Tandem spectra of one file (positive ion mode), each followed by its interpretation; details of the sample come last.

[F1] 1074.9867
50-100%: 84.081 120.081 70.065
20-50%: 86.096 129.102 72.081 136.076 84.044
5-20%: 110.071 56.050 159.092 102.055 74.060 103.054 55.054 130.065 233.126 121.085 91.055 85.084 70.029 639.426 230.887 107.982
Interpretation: By mass alone: 159.092 C10H11N2+, 136.076 C8H10NO+, 130.065 C9H8N+, 129.102 C6H13N2O+, 120.081 C8H10N+, 110.071 C5H8N3+, 103.054 C8H7+, 102.055 C4H8NO2+, 91.055 C7H7+, 86.096 C5H12N+, 84.081 C5H10N+, 84.044 C4H6NO+, 74.060 C3H8NO+, 72.081 C4H10N+, 70.065 C4H8N+, 70.029 C3H4NO+, 56.050 C3H6N+, 55.054 C4H7+. Commonly read as 136.076 (tyrosine immonium), 120.081 (phenylalanine immonium), 86.096 (leucine or isoleucine immonium), though other structures fit. No formula scored well. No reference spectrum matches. Eluted at 287 s.

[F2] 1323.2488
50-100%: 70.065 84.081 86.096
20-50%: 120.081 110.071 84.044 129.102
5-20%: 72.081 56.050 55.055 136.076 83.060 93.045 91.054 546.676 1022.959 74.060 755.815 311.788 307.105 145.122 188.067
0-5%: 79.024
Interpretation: By mass alone: 145.122 C8H17O2+, 136.076 C8H10NO+, 129.102 C6H13N2O+, 120.081 C8H10N+, 110.071 C5H8N3+, 93.045 C5H5N2+, 91.054 C7H7+, 86.096 C5H12N+, 84.081 C5H10N+, 84.044 C4H6NO+, 83.060 C4H7N2+, 74.060 C3H8NO+, 72.081 C4H10N+, 70.065 C4H8N+, 56.050 C3H6N+, 55.055 C4H7+. Commonly read as 120.081 (phenylalanine immonium), 110.071 (histidine immonium), 86.096 (leucine or isoleucine immonium), though other structures fit. No formula scored well. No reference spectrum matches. Eluted at 291 s.

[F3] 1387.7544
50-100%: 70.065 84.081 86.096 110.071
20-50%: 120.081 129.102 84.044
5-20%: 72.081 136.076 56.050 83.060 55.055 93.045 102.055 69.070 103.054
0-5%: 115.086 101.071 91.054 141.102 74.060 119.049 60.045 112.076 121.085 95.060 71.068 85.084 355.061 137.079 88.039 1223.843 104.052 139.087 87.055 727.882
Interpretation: By mass alone: 136.076 C8H10NO+, 129.102 C6H13N2O+, 120.081 C8H10N+, 110.071 C5H8N3+, 103.054 C8H7+, 102.055 C4H8NO2+, 93.045 C5H5N2+, 86.096 C5H12N+, 84.081 C5H10N+, 84.044 C4H6NO+, 83.060 C4H7N2+, 72.081 C4H10N+, 70.065 C4H8N+, 69.070 C5H9+, 56.050 C3H6N+, 55.055 C4H7+. Commonly read as 120.081 (phenylalanine immonium), 110.071 (histidine immonium), 86.096 (leucine or isoleucine immonium), though other structures fit. No formula scored well. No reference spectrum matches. Eluted at 292 s.

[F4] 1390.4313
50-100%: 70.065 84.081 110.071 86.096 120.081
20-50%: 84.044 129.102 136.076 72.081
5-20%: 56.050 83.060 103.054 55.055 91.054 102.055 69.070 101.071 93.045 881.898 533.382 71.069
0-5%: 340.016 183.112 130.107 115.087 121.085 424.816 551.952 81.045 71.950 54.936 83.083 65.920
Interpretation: By mass alone: 136.076 C8H10NO+, 129.102 C6H13N2O+, 120.081 C8H10N+, 110.071 C5H8N3+, 103.054 C8H7+, 102.055 C4H8NO2+, 101.071 C4H9N2O+, 93.045 C5H5N2+, 91.054 C7H7+, 86.096 C5H12N+, 84.081 C5H10N+, 84.044 C4H6NO+, 83.060 C4H7N2+, 72.081 C4H10N+, 70.065 C4H8N+, 69.070 C5H9+, 56.050 C3H6N+, 55.055 C4H7+. Commonly read as 136.076 (tyrosine immonium), 120.081 (phenylalanine immonium), 110.071 (histidine immonium), though other structures fit. No formula scored well. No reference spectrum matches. Eluted at 290 s.

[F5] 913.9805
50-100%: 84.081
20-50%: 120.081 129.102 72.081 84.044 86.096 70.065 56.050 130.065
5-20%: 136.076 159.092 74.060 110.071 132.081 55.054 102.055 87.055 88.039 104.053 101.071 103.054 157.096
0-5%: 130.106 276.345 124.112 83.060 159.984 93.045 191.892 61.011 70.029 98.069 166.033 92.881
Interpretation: By mass alone: 159.092 C10H11N2+, 136.076 C8H10NO+, 132.081 C9H10N+, 130.065 C9H8N+, 129.102 C6H13N2O+, 120.081 C8H10N+, 110.071 C5H8N3+, 103.054 C8H7+, 102.055 C4H8NO2+, 101.071 C4H9N2O+, 88.039 C3H6NO2+, 87.055 C3H7N2O+, 86.096 C5H12N+, 84.081 C5H10N+, 84.044 C4H6NO+, 74.060 C3H8NO+, 72.081 C4H10N+, 70.065 C4H8N+, 56.050 C3H6N+, 55.054 C4H7+. Commonly read as 159.092 (tryptophan immonium), 136.076 (tyrosine immonium), 130.065 (indole methylene), though other structures fit. No formula scored well. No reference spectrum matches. Eluted at 268 s.

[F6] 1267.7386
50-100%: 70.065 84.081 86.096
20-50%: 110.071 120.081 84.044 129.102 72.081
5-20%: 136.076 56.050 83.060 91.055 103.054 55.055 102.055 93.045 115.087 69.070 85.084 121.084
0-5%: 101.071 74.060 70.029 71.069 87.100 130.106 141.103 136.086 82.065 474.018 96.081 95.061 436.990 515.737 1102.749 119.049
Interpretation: By mass alone: 136.076 C8H10NO+, 129.102 C6H13N2O+, 120.081 C8H10N+, 115.087 C5H11N2O+, 110.071 C5H8N3+, 103.054 C8H7+, 102.055 C4H8NO2+, 93.045 C5H5N2+, 91.055 C7H7+, 86.096 C5H12N+, 84.081 C5H10N+, 84.044 C4H6NO+, 83.060 C4H7N2+, 72.081 C4H10N+, 70.065 C4H8N+, 69.070 C5H9+, 56.050 C3H6N+, 55.055 C4H7+. Commonly read as 136.076 (tyrosine immonium), 120.081 (phenylalanine immonium), 110.071 (histidine immonium), though other structures fit. No formula scored well. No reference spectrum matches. Eluted at 290 s.

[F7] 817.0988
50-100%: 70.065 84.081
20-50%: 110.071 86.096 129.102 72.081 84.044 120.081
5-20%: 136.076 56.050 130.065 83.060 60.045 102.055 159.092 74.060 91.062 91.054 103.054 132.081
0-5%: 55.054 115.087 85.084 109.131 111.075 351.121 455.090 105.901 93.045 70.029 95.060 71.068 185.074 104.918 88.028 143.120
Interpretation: By mass alone: 159.092 C10H11N2+, 136.076 C8H10NO+, 132.081 C9H10N+, 130.065 C9H8N+, 129.102 C6H13N2O+, 120.081 C8H10N+, 110.071 C5H8N3+, 103.054 C8H7+, 102.055 C4H8NO2+, 91.054 C7H7+, 86.096 C5H12N+, 84.081 C5H10N+, 84.044 C4H6NO+, 83.060 C4H7N2+, 74.060 C3H8NO+, 72.081 C4H10N+, 70.065 C4H8N+, 60.045 C2H6NO+, 56.050 C3H6N+. Commonly read as 120.081 (phenylalanine immonium), 110.071 (histidine immonium), 86.096 (leucine or isoleucine immonium), though other structures fit. No formula scored well. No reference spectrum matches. Eluted at 291 s.

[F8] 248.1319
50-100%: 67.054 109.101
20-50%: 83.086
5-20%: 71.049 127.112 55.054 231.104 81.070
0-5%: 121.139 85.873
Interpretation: Best ion formula, uncertain: C11H22NO3S+. Estimated probability 0.85. Eluted at 243 s.
Annotated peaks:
55.054 C4H7+
67.054 C5H7+
71.049 C4H7O+
81.070 C6H9+
83.086 C6H11+
109.101 C8H13+
127.112 C8H15O+

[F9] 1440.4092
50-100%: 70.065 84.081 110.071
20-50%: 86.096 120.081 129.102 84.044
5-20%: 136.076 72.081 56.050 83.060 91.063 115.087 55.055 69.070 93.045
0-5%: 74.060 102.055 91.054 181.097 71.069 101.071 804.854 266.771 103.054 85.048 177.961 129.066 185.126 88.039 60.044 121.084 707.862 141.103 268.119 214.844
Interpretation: By mass alone: 136.076 C8H10NO+, 129.102 C6H13N2O+, 120.081 C8H10N+, 115.087 C5H11N2O+, 110.071 C5H8N3+, 93.045 C5H5N2+, 86.096 C5H12N+, 84.081 C5H10N+, 84.044 C4H6NO+, 83.060 C4H7N2+, 72.081 C4H10N+, 70.065 C4H8N+, 69.070 C5H9+, 56.050 C3H6N+, 55.055 C4H7+. Commonly read as 136.076 (tyrosine immonium), 120.081 (phenylalanine immonium), 110.071 (histidine immonium), though other structures fit. No formula scored well. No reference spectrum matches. Eluted at 289 s.

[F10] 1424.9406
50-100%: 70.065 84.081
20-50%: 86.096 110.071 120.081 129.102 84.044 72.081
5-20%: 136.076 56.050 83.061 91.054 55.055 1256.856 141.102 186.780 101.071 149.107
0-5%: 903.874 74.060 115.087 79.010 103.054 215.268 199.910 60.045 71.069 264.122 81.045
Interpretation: By mass alone: 149.107 C9H13N2+, 141.102 C7H13N2O+, 136.076 C8H10NO+, 129.102 C6H13N2O+, 120.081 C8H10N+, 110.071 C5H8N3+, 101.071 C4H9N2O+, 91.054 C7H7+, 86.096 C5H12N+, 84.081 C5H10N+, 84.044 C4H6NO+, 83.061 C4H7N2+, 72.081 C4H10N+, 70.065 C4H8N+, 56.050 C3H6N+, 55.055 C4H7+. Commonly read as 136.076 (tyrosine immonium), 120.081 (phenylalanine immonium), 110.071 (histidine immonium), though other structures fit. No formula scored well. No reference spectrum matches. Eluted at 291 s.

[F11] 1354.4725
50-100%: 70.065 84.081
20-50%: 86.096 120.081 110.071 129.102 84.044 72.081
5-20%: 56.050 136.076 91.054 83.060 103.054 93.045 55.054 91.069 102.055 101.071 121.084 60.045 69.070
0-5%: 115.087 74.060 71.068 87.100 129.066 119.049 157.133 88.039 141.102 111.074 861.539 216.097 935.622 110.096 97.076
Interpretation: By mass alone: 136.076 C8H10NO+, 129.102 C6H13N2O+, 120.081 C8H10N+, 110.071 C5H8N3+, 103.054 C8H7+, 102.055 C4H8NO2+, 101.071 C4H9N2O+, 93.045 C5H5N2+, 91.054 C7H7+, 86.096 C5H12N+, 84.081 C5H10N+, 84.044 C4H6NO+, 83.060 C4H7N2+, 72.081 C4H10N+, 70.065 C4H8N+, 69.070 C5H9+, 60.045 C2H6NO+, 56.050 C3H6N+, 55.054 C4H7+. Commonly read as 120.081 (phenylalanine immonium), 110.071 (histidine immonium), 86.096 (leucine or isoleucine immonium), though other structures fit. No formula scored well. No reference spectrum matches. Eluted at 290 s.

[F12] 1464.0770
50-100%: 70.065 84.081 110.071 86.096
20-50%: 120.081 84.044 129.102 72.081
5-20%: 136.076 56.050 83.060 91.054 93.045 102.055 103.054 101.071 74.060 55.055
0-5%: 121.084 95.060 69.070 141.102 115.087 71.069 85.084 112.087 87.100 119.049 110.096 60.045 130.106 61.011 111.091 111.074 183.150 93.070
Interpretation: By mass alone: 136.076 C8H10NO+, 129.102 C6H13N2O+, 120.081 C8H10N+, 110.071 C5H8N3+, 103.054 C8H7+, 102.055 C4H8NO2+, 101.071 C4H9N2O+, 93.045 C5H5N2+, 91.054 C7H7+, 86.096 C5H12N+, 84.081 C5H10N+, 84.044 C4H6NO+, 83.060 C4H7N2+, 74.060 C3H8NO+, 72.081 C4H10N+, 70.065 C4H8N+, 56.050 C3H6N+, 55.055 C4H7+. Commonly read as 136.076 (tyrosine immonium), 120.081 (phenylalanine immonium), 110.071 (histidine immonium), though other structures fit. No formula scored well. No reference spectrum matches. Eluted at 292 s.

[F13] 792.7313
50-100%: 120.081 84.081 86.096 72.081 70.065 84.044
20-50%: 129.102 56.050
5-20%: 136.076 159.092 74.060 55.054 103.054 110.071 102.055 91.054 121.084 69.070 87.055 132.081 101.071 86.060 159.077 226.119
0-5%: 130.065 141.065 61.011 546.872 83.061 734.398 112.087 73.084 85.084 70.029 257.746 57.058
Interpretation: By mass alone: 159.092 C10H11N2+, 136.076 C8H10NO+, 132.081 C9H10N+, 129.102 C6H13N2O+, 120.081 C8H10N+, 110.071 C5H8N3+, 103.054 C8H7+, 102.055 C4H8NO2+, 101.071 C4H9N2O+, 91.054 C7H7+, 87.055 C3H7N2O+, 86.096 C5H12N+, 86.060 C4H8NO+, 84.081 C5H10N+, 84.044 C4H6NO+, 74.060 C3H8NO+, 72.081 C4H10N+, 70.065 C4H8N+, 69.070 C5H9+, 56.050 C3H6N+, 55.054 C4H7+. Commonly read as 159.092 (tryptophan immonium), 136.076 (tyrosine immonium), 120.081 (phenylalanine immonium), though other structures fit. No formula scored well. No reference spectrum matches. Eluted at 288 s.

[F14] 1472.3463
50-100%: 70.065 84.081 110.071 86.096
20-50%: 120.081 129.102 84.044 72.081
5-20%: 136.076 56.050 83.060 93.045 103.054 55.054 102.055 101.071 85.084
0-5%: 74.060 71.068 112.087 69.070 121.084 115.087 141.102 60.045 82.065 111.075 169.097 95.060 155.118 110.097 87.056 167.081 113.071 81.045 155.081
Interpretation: By mass alone: 136.076 C8H10NO+, 129.102 C6H13N2O+, 120.081 C8H10N+, 110.071 C5H8N3+, 103.054 C8H7+, 102.055 C4H8NO2+, 101.071 C4H9N2O+, 93.045 C5H5N2+, 86.096 C5H12N+, 84.081 C5H10N+, 84.044 C4H6NO+, 83.060 C4H7N2+, 72.081 C4H10N+, 70.065 C4H8N+, 56.050 C3H6N+, 55.054 C4H7+. Commonly read as 136.076 (tyrosine immonium), 120.081 (phenylalanine immonium), 110.071 (histidine immonium), though other structures fit. No formula scored well. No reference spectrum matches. Eluted at 292 s.

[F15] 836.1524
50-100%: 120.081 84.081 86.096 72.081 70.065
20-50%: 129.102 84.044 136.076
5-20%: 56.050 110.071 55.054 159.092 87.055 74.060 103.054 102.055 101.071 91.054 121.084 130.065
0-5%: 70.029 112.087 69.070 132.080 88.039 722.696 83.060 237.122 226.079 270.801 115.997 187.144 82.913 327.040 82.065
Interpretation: By mass alone: 159.092 C10H11N2+, 136.076 C8H10NO+, 130.065 C9H8N+, 129.102 C6H13N2O+, 120.081 C8H10N+, 110.071 C5H8N3+, 103.054 C8H7+, 102.055 C4H8NO2+, 101.071 C4H9N2O+, 91.054 C7H7+, 87.055 C3H7N2O+, 86.096 C5H12N+, 84.081 C5H10N+, 84.044 C4H6NO+, 74.060 C3H8NO+, 72.081 C4H10N+, 70.065 C4H8N+, 56.050 C3H6N+, 55.054 C4H7+. Commonly read as 136.076 (tyrosine immonium), 120.081 (phenylalanine immonium), 110.071 (histidine immonium), though other structures fit. No formula scored well. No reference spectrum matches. Eluted at 287 s.

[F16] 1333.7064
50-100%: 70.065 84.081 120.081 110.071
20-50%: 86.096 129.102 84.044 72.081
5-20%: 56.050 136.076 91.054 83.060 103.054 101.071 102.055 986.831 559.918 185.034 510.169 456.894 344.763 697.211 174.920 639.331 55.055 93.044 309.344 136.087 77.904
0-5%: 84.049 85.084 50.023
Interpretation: By mass alone: 136.076 C8H10NO+, 129.102 C6H13N2O+, 120.081 C8H10N+, 110.071 C5H8N3+, 103.054 C8H7+, 102.055 C4H8NO2+, 101.071 C4H9N2O+, 93.044 C5H5N2+, 91.054 C7H7+, 86.096 C5H12N+, 84.081 C5H10N+, 84.044 C4H6NO+, 83.060 C4H7N2+, 72.081 C4H10N+, 70.065 C4H8N+, 56.050 C3H6N+, 55.055 C4H7+. Commonly read as 136.076 (tyrosine immonium), 120.081 (phenylalanine immonium), 110.071 (histidine immonium), though other structures fit. No formula scored well. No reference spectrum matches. Eluted at 290 s.

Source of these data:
Species: Mus musculus
Instrument: Q Exactive
This injection: material: ileum; extract: 70% methanol
Dataset: BAAT knockout mouse metabolome
Keywords: Mouse, bile acid, BAAT
MassIVE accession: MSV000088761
